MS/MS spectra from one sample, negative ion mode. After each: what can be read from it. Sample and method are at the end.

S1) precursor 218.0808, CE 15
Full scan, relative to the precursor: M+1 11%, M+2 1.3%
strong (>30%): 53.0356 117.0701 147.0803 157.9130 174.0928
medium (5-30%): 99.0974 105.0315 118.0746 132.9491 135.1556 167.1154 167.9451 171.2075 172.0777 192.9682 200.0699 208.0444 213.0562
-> Tentative composition C12H12NO3-. Confidence 0.57. Retention 6.3 min.
Peak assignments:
- 174.0928: C11H12NO-
- 172.0777: C11H10NO-
- 147.0803: C10H11O-
- 117.0701: C9H9-

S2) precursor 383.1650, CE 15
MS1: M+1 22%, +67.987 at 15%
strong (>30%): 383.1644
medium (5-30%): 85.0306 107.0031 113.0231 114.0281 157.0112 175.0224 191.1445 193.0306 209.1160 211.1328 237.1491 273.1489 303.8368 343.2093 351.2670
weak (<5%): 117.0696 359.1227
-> No confident match or formula. Retention 5.8 min.

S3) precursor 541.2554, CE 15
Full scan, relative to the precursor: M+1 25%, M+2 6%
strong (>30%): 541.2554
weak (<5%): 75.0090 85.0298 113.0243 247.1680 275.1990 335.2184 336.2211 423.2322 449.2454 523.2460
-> Losses from the precursor: H2O to 523.2460. Ranked ion formulas (unconfirmed): C29H37N2O8- 0.44. Retention 6.0 min.

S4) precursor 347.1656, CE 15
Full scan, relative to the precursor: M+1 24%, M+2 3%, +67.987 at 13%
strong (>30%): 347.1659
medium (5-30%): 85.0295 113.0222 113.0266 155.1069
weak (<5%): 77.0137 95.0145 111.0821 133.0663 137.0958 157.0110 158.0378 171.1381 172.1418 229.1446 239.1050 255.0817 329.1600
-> No annotation. Retention 5.8 min.

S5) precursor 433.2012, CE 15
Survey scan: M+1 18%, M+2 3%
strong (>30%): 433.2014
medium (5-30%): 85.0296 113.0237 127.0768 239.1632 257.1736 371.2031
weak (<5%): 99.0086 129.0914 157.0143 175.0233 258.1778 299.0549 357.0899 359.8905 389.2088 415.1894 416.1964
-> Losses from the precursor: H2O to 415.1894. Retention 6.3 min.

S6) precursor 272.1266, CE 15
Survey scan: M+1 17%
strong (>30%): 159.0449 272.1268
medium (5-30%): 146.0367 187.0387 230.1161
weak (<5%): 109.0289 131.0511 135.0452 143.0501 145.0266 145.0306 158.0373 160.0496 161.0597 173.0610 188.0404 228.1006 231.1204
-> Losses from the precursor: C2H2O to 230.1161. Ranked ion formulas (unconfirmed): C9H23NO6P- 0.19. Retention 6.4 min.

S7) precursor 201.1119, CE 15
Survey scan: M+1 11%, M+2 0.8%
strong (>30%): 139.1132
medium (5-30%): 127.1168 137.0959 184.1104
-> Ion C10H17O4-, likely [M-H]- of C10H18O4; structure open. Confidence 0.87. Retention 6.2 min.
Peak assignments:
- 139.1132: C9H15O-
- 137.0959: C9H13O-
Candidates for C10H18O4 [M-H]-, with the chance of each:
- Sebacic acid, O=C(O)CCCCCCCCC(=O)O 36%
- other 64%

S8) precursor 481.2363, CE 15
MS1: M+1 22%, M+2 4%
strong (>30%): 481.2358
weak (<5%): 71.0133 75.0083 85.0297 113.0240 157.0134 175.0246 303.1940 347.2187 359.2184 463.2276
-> Tentative composition C25H35O9-. What was isolated is the M+2 isotope of that ion. Confidence 0.78. Retention 6.5 min.

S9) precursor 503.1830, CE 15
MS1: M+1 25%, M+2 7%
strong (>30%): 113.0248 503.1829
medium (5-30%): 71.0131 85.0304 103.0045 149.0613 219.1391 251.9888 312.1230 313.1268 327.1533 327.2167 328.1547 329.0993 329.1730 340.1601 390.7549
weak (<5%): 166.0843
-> Losses from the precursor: C6H8O6 to 327.1533. Retention 6.1 min.

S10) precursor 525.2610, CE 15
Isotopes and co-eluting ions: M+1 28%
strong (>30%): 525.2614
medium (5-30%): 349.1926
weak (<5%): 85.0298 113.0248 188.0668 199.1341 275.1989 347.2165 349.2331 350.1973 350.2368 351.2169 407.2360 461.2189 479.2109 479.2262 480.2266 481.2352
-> Not annotated. Retention 6.4 min.

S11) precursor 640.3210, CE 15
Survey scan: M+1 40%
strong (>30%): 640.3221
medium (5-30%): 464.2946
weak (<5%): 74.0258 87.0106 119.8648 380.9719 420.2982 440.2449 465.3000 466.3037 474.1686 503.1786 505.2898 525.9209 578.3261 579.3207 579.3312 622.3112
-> Losses from the precursor: H2O to 622.3112. Ranked ion formulas (unconfirmed): C32H51NO10P- 0.38. Retention 6.0 min.

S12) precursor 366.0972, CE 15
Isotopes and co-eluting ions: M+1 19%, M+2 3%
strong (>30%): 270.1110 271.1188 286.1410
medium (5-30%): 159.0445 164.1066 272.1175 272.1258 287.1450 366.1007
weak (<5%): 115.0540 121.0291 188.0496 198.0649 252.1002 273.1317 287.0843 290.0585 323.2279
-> Ion C17H20NO6S-, likely [M-H]- of C17H21NO6S; structure open. Retention 6.5 min.

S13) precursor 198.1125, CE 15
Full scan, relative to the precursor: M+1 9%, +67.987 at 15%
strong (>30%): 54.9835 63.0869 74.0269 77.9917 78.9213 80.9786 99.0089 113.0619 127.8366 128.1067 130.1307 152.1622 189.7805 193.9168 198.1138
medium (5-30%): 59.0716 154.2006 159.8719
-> Tentative composition C10H16NO3-. A better scan would help confirm this. Much of the strong signal is not assigned to this ion. Retention 5.9 min.

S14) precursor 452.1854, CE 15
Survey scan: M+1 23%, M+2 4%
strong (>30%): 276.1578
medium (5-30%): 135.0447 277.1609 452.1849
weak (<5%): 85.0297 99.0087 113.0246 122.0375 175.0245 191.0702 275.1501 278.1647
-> Ranked ion formulas (unconfirmed): C22H31NO7P- 0.55; C21H30N3O6S- 0.28. The first would be C22H32NO7P as [M-H]-. Assuming C22H31NO7P-: fragment formulas: 135.0447 C8H7O2-, 113.0246 C5H5O3-, 85.0297 C4H5O2-. Retention 5.9 min.

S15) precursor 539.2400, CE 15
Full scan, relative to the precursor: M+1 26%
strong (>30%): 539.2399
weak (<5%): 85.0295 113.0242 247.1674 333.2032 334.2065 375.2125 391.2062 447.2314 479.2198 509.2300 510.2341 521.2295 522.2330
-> Losses from the precursor: H2O to 521.2295, CH2O to 509.2300, C2H4O2 to 479.2198. Ranked ion formulas (unconfirmed): C29H35N2O8- 0.71; C21H39N4O10S- 0.16. The first would be C29H36N2O8 as [M-H]-. Assuming C29H35N2O8-: assigned ions: 521.2295 C29H33N2O7-, 509.2300 C28H33N2O7-, 479.2198 C27H31N2O6-, 447.2314 C27H31N2O4-, 247.1674 C11H23N2O4-, 113.0242 C5H5O3-, 85.0295 C4H5O2-. Retention 6.2 min.

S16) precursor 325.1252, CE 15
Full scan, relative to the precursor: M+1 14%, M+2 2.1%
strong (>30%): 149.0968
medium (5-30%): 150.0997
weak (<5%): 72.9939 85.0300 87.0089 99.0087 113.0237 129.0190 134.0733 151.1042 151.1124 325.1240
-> Ranked ion formulas (unconfirmed): C11H21N2O9- 0.44. Retention 6.5 min.

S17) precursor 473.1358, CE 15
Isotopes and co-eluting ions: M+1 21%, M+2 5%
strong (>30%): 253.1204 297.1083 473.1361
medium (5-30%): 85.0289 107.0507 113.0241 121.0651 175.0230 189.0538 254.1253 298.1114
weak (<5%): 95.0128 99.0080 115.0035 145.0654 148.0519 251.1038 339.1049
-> Ranked ion formulas (unconfirmed): C16H30N2O10PS- 0.12. Retention 5.6 min.

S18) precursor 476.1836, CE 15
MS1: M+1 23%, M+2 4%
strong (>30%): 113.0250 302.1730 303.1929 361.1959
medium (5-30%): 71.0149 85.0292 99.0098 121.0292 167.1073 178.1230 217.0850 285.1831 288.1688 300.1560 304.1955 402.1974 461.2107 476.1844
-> Unassigned. Retention 6.6 min.

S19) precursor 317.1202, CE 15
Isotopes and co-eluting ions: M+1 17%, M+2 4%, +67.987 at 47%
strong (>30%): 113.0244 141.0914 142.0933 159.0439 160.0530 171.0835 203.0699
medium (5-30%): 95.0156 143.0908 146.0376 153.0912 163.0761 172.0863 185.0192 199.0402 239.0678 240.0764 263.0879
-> Losses from the precursor: 3 H2O to 263.0879. Retention 6.1 min.

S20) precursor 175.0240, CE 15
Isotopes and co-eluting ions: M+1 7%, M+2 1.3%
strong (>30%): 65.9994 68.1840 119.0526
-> Ion formula C6H7O6-; adduct and structure open. A better scan would help confirm this. Much of the strong signal is not assigned to this ion. Retention 6.5 min.

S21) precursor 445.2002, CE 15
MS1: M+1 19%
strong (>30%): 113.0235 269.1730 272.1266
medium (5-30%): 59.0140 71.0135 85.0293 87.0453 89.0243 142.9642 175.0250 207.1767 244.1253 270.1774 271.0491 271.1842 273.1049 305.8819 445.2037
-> No annotation. Retention 6.1 min.

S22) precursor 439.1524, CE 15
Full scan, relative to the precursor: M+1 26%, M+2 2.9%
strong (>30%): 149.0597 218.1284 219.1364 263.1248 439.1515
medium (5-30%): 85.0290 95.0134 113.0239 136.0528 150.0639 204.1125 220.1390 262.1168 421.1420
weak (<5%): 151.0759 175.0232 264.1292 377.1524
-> Ranked ion formulas (unconfirmed): C20H27N2O7S- 0.19. Retention 5.6 min.

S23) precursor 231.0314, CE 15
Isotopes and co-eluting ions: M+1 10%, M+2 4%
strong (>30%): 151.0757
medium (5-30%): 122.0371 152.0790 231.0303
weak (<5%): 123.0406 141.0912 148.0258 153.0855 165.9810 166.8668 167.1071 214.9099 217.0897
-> Losses from the precursor: SO3 to 151.0757. Ranked ion formulas (unconfirmed): C9H11O5S- 0.62. The first would be C9H12O5S as [M-H]-. Retention 6.3 min.

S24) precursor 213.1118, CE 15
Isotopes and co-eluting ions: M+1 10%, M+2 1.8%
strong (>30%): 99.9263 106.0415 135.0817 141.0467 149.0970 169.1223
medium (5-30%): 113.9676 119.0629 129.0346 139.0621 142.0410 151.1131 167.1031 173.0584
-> Tentative composition C11H17O4-. A better scan would help confirm this. Confidence 0.84. Retention 6.4 min.
Peak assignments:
- 169.1223: C10H17O2-
- 151.1131: C10H15O-
- 149.0970: C10H13O-
- 135.0817: C9H11O-
- 129.0346: C9H5O-

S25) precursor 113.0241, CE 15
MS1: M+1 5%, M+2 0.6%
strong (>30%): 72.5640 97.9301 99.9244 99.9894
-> Tentative composition C5H5O3-. Much of the strong signal is not assigned to this ion. Retention 6.6 min.

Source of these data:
MS platform: Waters SYNAPT G2-S
